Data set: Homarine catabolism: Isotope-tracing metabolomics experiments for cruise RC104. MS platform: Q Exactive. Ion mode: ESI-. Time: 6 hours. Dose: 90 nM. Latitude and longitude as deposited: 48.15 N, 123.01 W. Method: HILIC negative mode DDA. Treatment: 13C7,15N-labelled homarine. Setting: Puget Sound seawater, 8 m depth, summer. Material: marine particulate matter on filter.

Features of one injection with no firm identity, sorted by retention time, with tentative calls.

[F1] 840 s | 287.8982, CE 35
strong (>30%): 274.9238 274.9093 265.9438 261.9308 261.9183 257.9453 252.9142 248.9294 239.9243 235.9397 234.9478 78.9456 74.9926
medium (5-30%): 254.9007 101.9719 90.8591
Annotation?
Likely inorganic or metal-containing ion.

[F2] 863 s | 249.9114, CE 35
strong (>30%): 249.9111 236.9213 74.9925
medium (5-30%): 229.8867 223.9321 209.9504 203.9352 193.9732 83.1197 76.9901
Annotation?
Likely inorganic or metal-containing ion.

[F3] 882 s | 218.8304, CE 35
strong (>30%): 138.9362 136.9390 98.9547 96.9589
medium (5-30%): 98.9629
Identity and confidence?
Likely inorganic or metal-containing ion.
